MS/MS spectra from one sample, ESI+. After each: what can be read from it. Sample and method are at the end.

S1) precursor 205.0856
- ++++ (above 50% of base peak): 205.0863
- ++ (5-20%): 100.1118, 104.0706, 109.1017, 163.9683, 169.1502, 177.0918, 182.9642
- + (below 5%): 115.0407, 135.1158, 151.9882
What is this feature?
Tentative composition C12H13O3+. A better scan would help confirm this. Observed at 17.7 min.

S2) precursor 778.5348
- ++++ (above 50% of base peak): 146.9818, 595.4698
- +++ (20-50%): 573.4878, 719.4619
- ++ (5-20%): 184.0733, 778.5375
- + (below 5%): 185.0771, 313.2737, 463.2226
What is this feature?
Tentative composition C42H78NNaO8P+. Class: Glycerophospholipids. Observed at 17.9 min.
Peaks: 778.5375: precursor; 719.4619: C39H69NaO8P+; 573.4878: C37H65O4+; 463.2226: C23H37NaO6P+; 146.9818: C2H5NaO4P+

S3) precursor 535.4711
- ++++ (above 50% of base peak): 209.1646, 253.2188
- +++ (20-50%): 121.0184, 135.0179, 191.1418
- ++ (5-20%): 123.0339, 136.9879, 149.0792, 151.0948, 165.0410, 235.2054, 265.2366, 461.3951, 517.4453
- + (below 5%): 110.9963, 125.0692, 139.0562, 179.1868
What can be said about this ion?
Ion formula C34H63O4+; adduct and structure open. A better scan would help confirm this. Some main peaks are unassigned, so the spectrum may be mixed. Observed at 18.0 min.

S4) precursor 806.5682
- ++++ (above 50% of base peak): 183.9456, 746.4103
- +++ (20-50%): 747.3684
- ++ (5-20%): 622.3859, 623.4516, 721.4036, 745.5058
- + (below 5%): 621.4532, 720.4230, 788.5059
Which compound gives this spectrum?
Tentative composition C46H81NO8P+. Some main peaks are unassigned, so the spectrum may be mixed. Observed at 18.0 min.

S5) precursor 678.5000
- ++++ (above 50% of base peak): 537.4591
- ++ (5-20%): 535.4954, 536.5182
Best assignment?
Tentative composition C36H71NO8P+. The selected precursor is its M+2 isotope peak. Observed at 18.0 min.

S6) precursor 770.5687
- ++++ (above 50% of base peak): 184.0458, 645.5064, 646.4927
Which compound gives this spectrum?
Tentative composition C43H81NO8P+. A better scan would help confirm this. Observed at 18.1 min.

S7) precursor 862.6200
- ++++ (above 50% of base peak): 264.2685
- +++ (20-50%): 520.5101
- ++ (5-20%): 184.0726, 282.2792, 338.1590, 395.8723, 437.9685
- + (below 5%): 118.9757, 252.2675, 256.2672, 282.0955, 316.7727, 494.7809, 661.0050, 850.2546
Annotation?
Tentatively the lipid Hex2Cer 34:1;O2 (C46H87NO13, [M+H]+). Observed at 18.2 min.
Peaks: 520.5101: C34H66NO2+; 338.1590: C17H24NO6+; 282.2792: C18H36NO+; 264.2685: C18H34N+; 252.2675: C17H34N+

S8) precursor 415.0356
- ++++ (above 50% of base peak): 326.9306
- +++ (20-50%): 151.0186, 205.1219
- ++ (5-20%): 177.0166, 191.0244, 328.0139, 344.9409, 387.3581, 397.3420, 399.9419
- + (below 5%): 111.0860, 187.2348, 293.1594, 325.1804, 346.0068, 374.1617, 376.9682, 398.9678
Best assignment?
Reads as inorganic or metal-containing ion. A better scan would help confirm this. Observed at 18.5 min.

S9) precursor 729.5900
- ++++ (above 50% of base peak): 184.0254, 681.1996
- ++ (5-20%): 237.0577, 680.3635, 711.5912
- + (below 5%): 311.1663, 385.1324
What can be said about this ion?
Tentative composition C41H82N2O6P+. A better scan would help confirm this. Some main peaks are unassigned, so the spectrum may be mixed. Observed at 18.5 min.

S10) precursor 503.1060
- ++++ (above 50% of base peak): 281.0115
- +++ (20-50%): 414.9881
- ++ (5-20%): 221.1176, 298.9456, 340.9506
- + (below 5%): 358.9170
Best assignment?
Reads as siloxane background ion. A better scan would help confirm this. Observed at 18.5 min.

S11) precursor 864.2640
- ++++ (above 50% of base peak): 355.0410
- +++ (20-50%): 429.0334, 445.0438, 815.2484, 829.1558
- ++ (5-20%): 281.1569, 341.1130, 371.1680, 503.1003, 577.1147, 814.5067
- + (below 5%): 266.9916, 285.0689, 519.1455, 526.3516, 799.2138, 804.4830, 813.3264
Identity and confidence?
Reads as siloxane background ion. A better scan would help confirm this. Observed at 18.8 min.

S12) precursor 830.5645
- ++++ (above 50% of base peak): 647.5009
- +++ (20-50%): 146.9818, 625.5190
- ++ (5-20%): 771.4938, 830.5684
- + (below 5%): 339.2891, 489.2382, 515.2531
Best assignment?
Ion C46H82NNaO8P+, likely [M+Na]+ of C46H82NO8P; structure open. Observed at 18.8 min.
Peaks: 830.5684: precursor; 771.4938: C43H73NaO8P+; 146.9818: C2H5NaO4P+

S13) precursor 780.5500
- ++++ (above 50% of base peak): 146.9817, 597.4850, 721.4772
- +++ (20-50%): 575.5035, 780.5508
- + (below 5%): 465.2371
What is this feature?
Ion C42H80NNaO8P+, likely [M+Na]+ of C42H80NO8P; structure open. Observed at 18.8 min.
Peaks: 780.5508: precursor; 721.4772: C39H71NaO8P+; 575.5035: C37H67O4+; 146.9817: C2H5NaO4P+

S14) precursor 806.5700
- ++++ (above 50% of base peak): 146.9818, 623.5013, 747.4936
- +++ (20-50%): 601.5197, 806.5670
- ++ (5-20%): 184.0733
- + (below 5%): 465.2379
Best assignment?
Likely the lipid PC 36:3 (C44H82NO8P, [M+Na]+). Observed at 19.1 min.
Peaks: 806.5670: precursor; 747.4936: C41H73NaO8P+; 601.5197: C39H69O4+; 146.9818: C2H5NaO4P+

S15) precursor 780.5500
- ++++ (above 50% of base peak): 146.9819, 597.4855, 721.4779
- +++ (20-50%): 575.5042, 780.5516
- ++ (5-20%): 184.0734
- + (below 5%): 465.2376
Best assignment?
Ion C42H80NNaO8P+, likely [M+Na]+ of C42H80NO8P; structure open. Class: Glycerophospholipids. Observed at 19.2 min.
Peaks: 780.5516: precursor; 721.4779: C39H71NaO8P+; 575.5042: C37H67O4+; 146.9819: C2H5NaO4P+

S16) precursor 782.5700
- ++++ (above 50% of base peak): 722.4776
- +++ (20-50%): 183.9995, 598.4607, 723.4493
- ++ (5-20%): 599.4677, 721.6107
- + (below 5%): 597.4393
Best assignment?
Tentative composition C44H81NO8P+. A better scan would help confirm this. Some main peaks are unassigned, so the spectrum may be mixed. Observed at 19.3 min.

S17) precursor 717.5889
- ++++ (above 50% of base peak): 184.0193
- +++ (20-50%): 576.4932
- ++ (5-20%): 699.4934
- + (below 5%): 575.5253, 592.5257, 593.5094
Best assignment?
Tentative composition C40H82N2O6P+. A better scan would help confirm this. Observed at 19.3 min.

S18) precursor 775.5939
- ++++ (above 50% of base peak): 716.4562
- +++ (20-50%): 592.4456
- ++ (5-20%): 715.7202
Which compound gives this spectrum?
Tentative composition C42H84N2O8P+. A better scan would help confirm this. Some main peaks are unassigned, so the spectrum may be mixed. Observed at 19.3 min.

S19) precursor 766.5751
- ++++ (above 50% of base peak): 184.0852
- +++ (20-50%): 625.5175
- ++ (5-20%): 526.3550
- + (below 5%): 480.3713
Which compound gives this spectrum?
Tentative composition C44H81NO7P+. A better scan would help confirm this. Observed at 19.5 min.

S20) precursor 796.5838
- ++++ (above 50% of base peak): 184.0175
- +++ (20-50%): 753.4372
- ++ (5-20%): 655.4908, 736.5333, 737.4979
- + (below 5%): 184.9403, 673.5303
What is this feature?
Tentative composition C45H83NO8P+. A better scan would help confirm this. Observed at 19.8 min.

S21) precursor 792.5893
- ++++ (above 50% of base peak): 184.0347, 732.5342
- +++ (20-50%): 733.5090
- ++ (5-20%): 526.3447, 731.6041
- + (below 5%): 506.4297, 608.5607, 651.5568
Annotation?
Tentative composition C46H83NO7P+. Observed at 19.9 min.

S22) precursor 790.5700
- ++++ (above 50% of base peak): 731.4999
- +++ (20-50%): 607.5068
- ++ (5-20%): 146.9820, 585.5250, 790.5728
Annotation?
Ion C44H82NNaO7P+, likely [M+Na]+ of C44H82NO7P; structure open. Class: Glycerophospholipids. Observed at 19.9 min.
Peaks: 790.5728: precursor; 731.4999: C41H73NaO7P+; 585.5250: C39H69O3+; 146.9820: C2H5NaO4P+

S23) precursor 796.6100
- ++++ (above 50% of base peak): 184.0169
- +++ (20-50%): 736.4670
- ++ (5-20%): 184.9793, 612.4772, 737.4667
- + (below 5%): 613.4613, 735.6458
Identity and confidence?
Tentative composition C46H85NO7P+. The selected precursor is its M+2 isotope peak. Observed at 20.0 min.

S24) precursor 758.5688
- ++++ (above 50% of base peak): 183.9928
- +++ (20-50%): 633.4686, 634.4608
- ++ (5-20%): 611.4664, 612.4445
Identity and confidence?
Tentative composition C42H81NO8P+. Observed at 20.0 min.
Peaks: 183.9928: C7H5O4P+•

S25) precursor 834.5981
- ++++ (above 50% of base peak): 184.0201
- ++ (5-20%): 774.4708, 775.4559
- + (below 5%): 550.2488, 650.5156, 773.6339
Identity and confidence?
Tentative composition C48H85NO8P+. A better scan would help confirm this. Observed at 20.1 min.

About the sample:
Acquired on: LTQ Velos ETD
Study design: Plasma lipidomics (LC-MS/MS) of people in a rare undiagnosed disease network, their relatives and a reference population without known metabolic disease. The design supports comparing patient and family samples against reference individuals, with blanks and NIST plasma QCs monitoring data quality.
Sample metadata: run type: pooled QC; method: LC-MS/MS lipidomics positive mode
Dataset: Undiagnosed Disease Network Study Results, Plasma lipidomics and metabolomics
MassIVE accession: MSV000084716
